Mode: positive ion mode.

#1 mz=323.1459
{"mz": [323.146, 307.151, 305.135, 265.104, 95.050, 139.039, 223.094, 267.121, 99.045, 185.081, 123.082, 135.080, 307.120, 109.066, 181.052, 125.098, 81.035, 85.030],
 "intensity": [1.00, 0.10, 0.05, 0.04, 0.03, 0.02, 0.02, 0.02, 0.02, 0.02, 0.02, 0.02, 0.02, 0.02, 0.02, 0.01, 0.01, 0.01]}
Ion formula probably C15H24NaO6+. Retention time: 1.8 min.

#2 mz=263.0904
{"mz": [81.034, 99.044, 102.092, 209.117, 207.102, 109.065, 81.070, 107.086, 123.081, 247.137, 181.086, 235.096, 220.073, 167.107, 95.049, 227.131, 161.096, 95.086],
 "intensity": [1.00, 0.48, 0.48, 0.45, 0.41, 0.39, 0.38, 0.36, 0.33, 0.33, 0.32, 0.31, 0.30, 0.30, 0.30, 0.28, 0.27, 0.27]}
Mass differences fit CO to 235.096. Small ions: 109.065 C7H9O+, 107.086 C8H11+, 102.092 C5H12NO+, 99.044 C5H7O2+, 95.086 C7H11+, 95.049 C6H7O+, 81.070 C6H9+, 81.034 C5H5O+. No confident formula. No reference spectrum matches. Retention time: 1.8 min.

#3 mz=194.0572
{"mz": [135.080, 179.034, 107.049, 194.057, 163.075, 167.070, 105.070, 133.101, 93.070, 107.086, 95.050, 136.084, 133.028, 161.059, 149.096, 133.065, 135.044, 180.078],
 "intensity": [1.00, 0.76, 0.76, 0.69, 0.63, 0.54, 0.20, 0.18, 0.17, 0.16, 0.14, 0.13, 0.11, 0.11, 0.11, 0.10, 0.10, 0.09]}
Small ions: 95.050 C6H7O+. No confident formula. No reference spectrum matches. Retention time: 1.9 min.

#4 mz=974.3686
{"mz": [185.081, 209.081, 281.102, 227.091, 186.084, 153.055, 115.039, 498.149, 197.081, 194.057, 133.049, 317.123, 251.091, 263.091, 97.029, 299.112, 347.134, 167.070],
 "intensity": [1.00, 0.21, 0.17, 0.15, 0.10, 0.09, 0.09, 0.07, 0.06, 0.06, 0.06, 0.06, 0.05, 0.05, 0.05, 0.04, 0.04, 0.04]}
Ion formula probably C40H64NO26+. Confidence 0.67. Retention time: 1.9 min.
Peak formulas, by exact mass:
97.029 C5H5O2+
115.039 C5H7O3+
133.049 C5H9O4+
153.055 C8H9O3+
185.081 C9H13O4+
197.081 C10H13O4+
209.081 C11H13O4+
227.091 C11H15O5+
251.091 C13H15O5+
263.091 C14H15O5+
281.102 C14H17O6+
317.123 C14H21O8+
498.149 C36H20NO2+

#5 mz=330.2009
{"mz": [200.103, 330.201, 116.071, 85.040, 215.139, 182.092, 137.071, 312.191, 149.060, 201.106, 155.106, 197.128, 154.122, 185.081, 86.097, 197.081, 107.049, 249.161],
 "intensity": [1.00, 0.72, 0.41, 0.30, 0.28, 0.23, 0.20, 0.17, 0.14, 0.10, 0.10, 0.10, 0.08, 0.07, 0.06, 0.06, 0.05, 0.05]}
Ion formula probably C15H28N3O5+. A better scan would help confirm this. Confidence 0.72. Retention time: 1.9 min.
Peak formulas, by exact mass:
85.040 C3H5N2O+
86.097 C5H12N+
107.049 C7H7O+
116.071 C5H10NO2+
137.071 C7H9N2O+
149.060 C9H9O2+
154.122 C9H16NO+
155.106 C9H15O2+
182.092 C8H12N3O2+
185.081 C9H13O4+
197.081 C10H13O4+
197.128 C10H17N2O2+
200.103 C8H14N3O3+
215.139 C10H19N2O3+
249.161 C14H21N2O2+ loss of CH7NO3
312.191 C15H26N3O4+ loss of H2O
330.201 C15H28N3O5+ precursor

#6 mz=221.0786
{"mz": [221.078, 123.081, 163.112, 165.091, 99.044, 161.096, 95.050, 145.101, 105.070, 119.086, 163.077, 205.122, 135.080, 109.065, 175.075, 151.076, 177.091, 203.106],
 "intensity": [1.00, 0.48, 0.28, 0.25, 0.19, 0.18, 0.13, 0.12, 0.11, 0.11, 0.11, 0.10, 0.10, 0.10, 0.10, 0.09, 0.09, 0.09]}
Likely formula C10H14O4 ([M+Na]+, ion C10H14NaO4+). Confidence 0.80. Retention time: 1.9 min.
Peak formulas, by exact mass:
95.050 C6H7O+
99.044 C5H7O2+
105.070 C8H9+
109.065 C7H9O+
119.086 C9H11+
151.076 C9H11O2+ loss of CH3NaO2
221.078 C10H14NaO4+ precursor
Ranked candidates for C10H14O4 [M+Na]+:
Guaifenesin, COc1ccccc1OCC(O)CO: 0.08
Stagonolide d, CC1OC(=O)CCC(O)C=CC2OC12: 0.05
not listed: 0.87

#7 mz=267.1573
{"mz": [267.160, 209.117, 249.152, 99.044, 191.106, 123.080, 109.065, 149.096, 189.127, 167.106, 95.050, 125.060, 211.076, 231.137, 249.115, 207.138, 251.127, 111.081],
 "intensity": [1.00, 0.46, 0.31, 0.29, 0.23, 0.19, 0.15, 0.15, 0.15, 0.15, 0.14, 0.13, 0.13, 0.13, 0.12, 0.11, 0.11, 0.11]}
Likely formula C15H22O4 ([M+H]+, ion C15H23O4+). Confidence 0.80. Retention time: 1.9 min.
Peak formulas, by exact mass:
95.050 C6H7O+
99.044 C5H7O2+
109.065 C7H9O+
111.081 C7H11O+
125.060 C7H9O2+
167.106 C10H15O2+
189.127 C13H17O+ loss of C2H6O3
191.106 C12H15O2+ loss of C3H8O2
207.138 C13H19O2+ loss of C2H4O2
209.117 C12H17O3+ loss of C3H6O
231.137 C15H19O2+ loss of 2 H2O
251.127 C14H19O4+ loss of CH4
267.160 C15H23O4+ precursor

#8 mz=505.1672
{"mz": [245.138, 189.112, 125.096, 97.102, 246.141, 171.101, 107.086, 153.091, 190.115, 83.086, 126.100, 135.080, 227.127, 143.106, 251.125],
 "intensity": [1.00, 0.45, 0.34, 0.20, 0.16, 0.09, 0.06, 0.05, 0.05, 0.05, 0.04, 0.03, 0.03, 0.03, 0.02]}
A weak lead: LPI 9:1;O2, C18H33O14P, [M+H]+. Confidence 0.66. Retention time: 1.9 min.
Peak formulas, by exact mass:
83.086 C6H11+
97.102 C7H13+
107.086 C8H11+
171.101 C9H15O3+
189.112 C9H17O4+
245.138 C12H21O5+

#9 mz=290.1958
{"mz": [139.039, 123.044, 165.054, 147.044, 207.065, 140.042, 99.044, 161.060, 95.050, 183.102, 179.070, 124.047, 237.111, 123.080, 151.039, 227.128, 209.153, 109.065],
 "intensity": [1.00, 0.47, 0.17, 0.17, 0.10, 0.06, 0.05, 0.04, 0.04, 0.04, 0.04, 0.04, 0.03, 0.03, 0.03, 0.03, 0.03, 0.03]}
Likely formula C14H24O5 ([M+NH4]+, ion C14H28NO5+). A better scan would help confirm this. Confidence 0.72. Retention time: 2.0 min.
Peak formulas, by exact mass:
95.050 C6H7O+
99.044 C5H7O2+
123.044 C7H7O2+
139.039 C7H7O3+
147.044 C9H7O2+

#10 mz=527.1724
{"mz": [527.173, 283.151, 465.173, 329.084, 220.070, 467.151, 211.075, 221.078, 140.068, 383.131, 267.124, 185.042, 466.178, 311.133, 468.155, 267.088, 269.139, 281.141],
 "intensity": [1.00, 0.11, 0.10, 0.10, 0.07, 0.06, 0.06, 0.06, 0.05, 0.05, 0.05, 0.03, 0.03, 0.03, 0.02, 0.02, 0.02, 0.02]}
Likely formula C22H32O13 ([M+Na]+, ion C22H32NaO13+). Confidence 0.78. Retention time: 2.0 min.
Peak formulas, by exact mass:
185.042 C6H10NaO5+
211.075 C14H11O2+
220.070 C10H13NaO4+•
221.078 C10H14NaO4+
267.088 C13H15O6+
267.124 C14H19O5+
269.139 C14H21O5+
283.151 C13H24NaO5+
311.133 C12H23O9+
329.084 C12H18NaO9+
383.131 C16H24NaO9+
465.173 C21H30NaO10+ loss of CH2O3
467.151 C20H28NaO11+ loss of C2H4O2
527.173 C22H32NaO13+ precursor
Ranked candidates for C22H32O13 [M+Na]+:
COc1cc(CC(O)CO)ccc1OC1OC(COC(=O)CC(C)(O)CC(=O)O)C(O)C(O)C1O (in silico): 0.10
not listed: 0.90

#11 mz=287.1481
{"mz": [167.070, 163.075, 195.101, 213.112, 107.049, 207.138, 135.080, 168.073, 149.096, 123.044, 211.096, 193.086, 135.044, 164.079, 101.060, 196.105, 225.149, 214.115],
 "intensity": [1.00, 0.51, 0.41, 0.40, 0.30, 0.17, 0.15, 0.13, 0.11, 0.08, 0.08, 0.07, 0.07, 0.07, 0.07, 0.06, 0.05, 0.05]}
Likely formula C14H22O6 ([M+H]+, ion C14H23O6+). Confidence 0.88. Retention time: 2.0 min.
Peak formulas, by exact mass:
101.060 C5H9O2+
107.049 C7H7O+
123.044 C7H7O2+
135.044 C8H7O2+
167.070 C9H11O3+
193.086 C11H13O3+ loss of C3H10O3
195.101 C11H15O3+ loss of C3H8O3
207.138 C13H19O2+ loss of CH4O4
211.096 C11H15O4+ loss of C3H8O2
213.112 C11H17O4+ loss of C3H6O2
225.149 C13H21O3+ loss of CH2O3
Ranked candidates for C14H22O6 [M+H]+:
COc1cc(CCCO)cc(OC)c1OC(CO)CO: 0.14
not listed: 0.86

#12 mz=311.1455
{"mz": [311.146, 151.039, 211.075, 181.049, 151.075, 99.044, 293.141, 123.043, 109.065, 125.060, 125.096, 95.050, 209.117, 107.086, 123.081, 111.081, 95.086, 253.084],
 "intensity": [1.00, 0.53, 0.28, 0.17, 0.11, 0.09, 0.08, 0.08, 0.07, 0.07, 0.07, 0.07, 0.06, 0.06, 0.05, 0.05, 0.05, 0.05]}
Small ions: 109.065 C7H9O+, 107.086 C8H11+, 99.044 C5H7O2+, 95.086 C7H11+, 95.050 C6H7O+. No confident formula. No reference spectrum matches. Retention time: 2.0 min.

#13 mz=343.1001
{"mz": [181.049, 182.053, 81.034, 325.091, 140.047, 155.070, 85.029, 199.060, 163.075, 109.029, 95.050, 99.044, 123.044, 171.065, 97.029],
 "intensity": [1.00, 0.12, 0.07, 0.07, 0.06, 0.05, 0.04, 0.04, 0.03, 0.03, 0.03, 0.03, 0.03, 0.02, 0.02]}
[M+H-H2O]+ of C15H20O10; a weak lead is COc1cc(C(=O)OCC2OC(O)C(O)C(O)C2O)cc(OC)c1O or something close to it. Confidence 0.61. Retention time: 2.1 min.
Peak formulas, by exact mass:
81.034 C5H5O+
85.029 C4H5O2+
155.070 C8H11O3+
181.049 C9H9O4+
325.091 C15H17O8+ loss of H2O
Ranked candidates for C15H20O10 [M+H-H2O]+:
COc1cc(C(=O)OCC2OC(O)C(O)C(O)C2O)cc(OC)c1O: 0.61
Benzoic acid + 1O, 2MeO, O-Hex, COc1cc(C(=O)OC2OC(CO)C(O)C(O)C2O)cc(OC)c1O: 0.04
not listed: 0.35

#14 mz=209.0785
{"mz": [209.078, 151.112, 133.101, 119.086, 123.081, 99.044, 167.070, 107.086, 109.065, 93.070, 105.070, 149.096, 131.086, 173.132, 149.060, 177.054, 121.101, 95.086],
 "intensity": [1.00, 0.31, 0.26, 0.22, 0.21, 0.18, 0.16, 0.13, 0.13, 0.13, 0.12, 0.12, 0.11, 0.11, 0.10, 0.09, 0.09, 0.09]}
Small ions: 109.065 C7H9O+, 107.086 C8H11+, 99.044 C5H7O2+, 95.086 C7H11+, 93.070 C7H9+. No confident formula. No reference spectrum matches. Retention time: 2.1 min.

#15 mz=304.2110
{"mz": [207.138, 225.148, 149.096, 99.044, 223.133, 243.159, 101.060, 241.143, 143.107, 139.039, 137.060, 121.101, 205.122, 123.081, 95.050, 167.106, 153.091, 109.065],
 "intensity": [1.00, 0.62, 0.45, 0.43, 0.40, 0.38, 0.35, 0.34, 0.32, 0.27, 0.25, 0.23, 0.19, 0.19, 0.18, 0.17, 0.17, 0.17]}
Likely formula C15H26O5 ([M+NH4]+, ion C15H30NO5+). A better scan would help confirm this. Confidence 0.71. Retention time: 2.1 min.
Peak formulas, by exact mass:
95.050 C6H7O+
99.044 C5H7O2+
101.060 C5H9O2+
109.065 C7H9O+
137.060 C8H9O2+
139.039 C7H7O3+
143.107 C8H15O2+
167.106 C10H15O2+
205.122 C13H17O2+ loss of C2H13NO3
207.138 C13H19O2+ loss of C2H11NO3
223.133 C13H19O3+ loss of C2H11NO2
225.148 C13H21O3+ loss of C2H9NO2
241.143 C13H21O4+ loss of C2H9NO
243.159 C13H23O4+ loss of C2H7NO

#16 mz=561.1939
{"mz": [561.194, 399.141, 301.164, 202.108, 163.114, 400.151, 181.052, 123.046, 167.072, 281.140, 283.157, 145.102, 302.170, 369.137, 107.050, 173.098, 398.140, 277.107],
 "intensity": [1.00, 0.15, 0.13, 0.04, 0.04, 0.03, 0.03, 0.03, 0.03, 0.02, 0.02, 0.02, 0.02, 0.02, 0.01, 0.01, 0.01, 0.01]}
Ion formula probably C26H34NaO12+. A better scan would help confirm this. Confidence 0.86. Retention time: 2.1 min.
Peak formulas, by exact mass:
107.050 C7H7O+
277.107 C15H17O5+
281.140 C15H21O5+
369.137 C12H26NaO11+
399.141 C20H24NaO7+
561.194 C26H34NaO12+ precursor

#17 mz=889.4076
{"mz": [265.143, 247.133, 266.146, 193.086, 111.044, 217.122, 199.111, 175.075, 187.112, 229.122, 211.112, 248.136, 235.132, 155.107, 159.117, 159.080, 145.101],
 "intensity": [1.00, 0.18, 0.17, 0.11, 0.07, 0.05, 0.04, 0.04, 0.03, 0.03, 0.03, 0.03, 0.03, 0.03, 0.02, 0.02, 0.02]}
[2M+H]+ of C21H32O10; a weak lead is dihydrophaseic acid 4-O-glucoside, CC(C=CC1(O)C2(C)COC1(C)CC(OC1OC(CO)C(O)C(O)C1O)C2)=CC(=O)O or something close to it. Another ion of the same compound would help confirm this. Confidence 0.56. Retention time: 2.1 min.
Peak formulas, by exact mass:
111.044 C6H7O2+
193.086 C11H13O3+
217.122 C14H17O2+
247.133 C15H19O3+
265.143 C15H21O4+

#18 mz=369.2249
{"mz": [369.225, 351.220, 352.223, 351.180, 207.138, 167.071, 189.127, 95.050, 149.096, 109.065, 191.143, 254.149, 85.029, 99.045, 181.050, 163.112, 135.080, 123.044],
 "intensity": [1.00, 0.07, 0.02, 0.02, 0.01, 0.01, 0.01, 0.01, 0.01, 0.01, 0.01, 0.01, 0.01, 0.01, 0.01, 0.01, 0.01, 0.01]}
Ion formula C18H34NaO6+; adduct and structure open. A better scan would help confirm this. Retention time: 2.2 min.

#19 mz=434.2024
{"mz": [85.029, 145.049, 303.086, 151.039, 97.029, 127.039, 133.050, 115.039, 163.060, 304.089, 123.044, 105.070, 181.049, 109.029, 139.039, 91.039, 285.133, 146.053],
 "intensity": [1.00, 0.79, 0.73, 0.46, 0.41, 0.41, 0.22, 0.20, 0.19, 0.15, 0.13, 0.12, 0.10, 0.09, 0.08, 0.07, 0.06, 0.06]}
[M+NH4]+ of C19H28O10; a weak lead is OCC1OC(OC2C(O)COC(OCCc3ccccc3)C2O)C(O)C(O)C1O or something close to it. Confidence 0.52. Retention time: 2.2 min.
Peak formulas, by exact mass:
85.029 C4H5O2+
91.039 C3H7O3+
97.029 C5H5O2+
105.070 C8H9+
109.029 C6H5O2+
115.039 C5H7O3+
123.044 C7H7O2+
127.039 C6H7O3+
133.050 C5H9O4+
139.039 C7H7O3+
145.049 C6H9O4+
151.039 C8H7O3+
163.060 C6H11O5+
181.049 C9H9O4+
285.133 C14H21O6+
303.086 C16H15O6+

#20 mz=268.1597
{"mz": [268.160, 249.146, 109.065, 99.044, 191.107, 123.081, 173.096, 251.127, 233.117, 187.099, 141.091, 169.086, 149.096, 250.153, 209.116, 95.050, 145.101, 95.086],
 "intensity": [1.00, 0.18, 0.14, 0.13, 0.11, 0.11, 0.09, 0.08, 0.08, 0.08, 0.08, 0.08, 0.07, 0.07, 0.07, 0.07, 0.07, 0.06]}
Small ions: 95.086 C7H11+. No confident formula. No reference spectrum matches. Retention time: 2.2 min.

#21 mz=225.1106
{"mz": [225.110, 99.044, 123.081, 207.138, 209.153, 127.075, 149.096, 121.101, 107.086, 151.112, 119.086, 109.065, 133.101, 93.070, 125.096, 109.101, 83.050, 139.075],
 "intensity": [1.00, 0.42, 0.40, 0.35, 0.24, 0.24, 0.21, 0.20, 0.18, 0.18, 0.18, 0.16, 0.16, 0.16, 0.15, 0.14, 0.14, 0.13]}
Mass differences fit C2H2O3 to 151.112. Small ions: 119.086 C9H11+, 109.101 C8H13+, 109.065 C7H9O+, 107.086 C8H11+, 99.044 C5H7O2+, 93.070 C7H9+, 83.050 C5H7O+. No confident formula. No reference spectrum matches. Retention time: 2.2 min.

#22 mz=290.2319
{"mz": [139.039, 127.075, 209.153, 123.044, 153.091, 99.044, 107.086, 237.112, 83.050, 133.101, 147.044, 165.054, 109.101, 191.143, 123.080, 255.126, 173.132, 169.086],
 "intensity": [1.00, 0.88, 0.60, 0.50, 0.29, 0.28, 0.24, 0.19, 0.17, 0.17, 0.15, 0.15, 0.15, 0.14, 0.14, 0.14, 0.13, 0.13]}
Likely formula C15H31NO4 ([M+H]+, ion C15H32NO4+). A better scan would help confirm this. Confidence 0.72. Retention time: 2.2 min.
Peak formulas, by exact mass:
83.050 C5H7O+
99.044 C5H7O2+
107.086 C8H11+
109.101 C8H13+
123.044 C7H7O2+
127.075 C7H11O2+
173.132 C13H17+
191.143 C13H19O+ loss of C2H13NO3
209.153 C13H21O2+ loss of C2H11NO2

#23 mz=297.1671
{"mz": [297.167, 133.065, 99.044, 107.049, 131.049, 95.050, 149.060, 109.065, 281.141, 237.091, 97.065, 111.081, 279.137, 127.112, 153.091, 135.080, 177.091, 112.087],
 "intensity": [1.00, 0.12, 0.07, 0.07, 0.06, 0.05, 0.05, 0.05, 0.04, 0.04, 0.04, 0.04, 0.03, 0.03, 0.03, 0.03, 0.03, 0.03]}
Small ions: 111.081 C7H11O+, 99.044 C5H7O2+, 97.065 C6H9O+, 95.050 C6H7O+. No confident formula. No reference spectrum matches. Retention time: 2.2 min.

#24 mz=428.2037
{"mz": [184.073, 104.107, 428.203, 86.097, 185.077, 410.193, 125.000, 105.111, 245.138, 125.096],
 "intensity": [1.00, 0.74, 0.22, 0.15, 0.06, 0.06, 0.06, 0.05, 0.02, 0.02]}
Probably LPC 9:1;O2, C17H34NO9P, as [M+H]+. Confidence 0.78. Retention time: 2.2 min.
Peak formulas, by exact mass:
86.097 C5H12N+
104.107 C5H14NO+
125.000 C2H6O4P+
184.073 C5H15NO4P+
410.193 C17H33NO8P+ loss of H2O
428.203 C17H35NO9P+ precursor

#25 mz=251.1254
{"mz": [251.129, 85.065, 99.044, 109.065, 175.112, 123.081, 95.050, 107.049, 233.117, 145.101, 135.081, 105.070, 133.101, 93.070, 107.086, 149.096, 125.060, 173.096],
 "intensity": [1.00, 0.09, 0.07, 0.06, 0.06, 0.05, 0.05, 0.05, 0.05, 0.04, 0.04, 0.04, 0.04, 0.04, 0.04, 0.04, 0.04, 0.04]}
Small ions: 109.065 C7H9O+, 107.086 C8H11+, 99.044 C5H7O2+, 95.050 C6H7O+, 93.070 C7H9+, 85.065 C5H9O+. Formula candidates: C12H20NaO4+ (91% of fragment height). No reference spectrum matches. Retention time: 2.2 min.

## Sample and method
Listed for the study as a whole: Homo sapiens, environmental samples
MS platform: Orbitrap (Q-Exactive)
Study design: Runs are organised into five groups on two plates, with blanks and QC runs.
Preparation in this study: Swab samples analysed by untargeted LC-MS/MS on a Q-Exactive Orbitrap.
Material: swab
Repository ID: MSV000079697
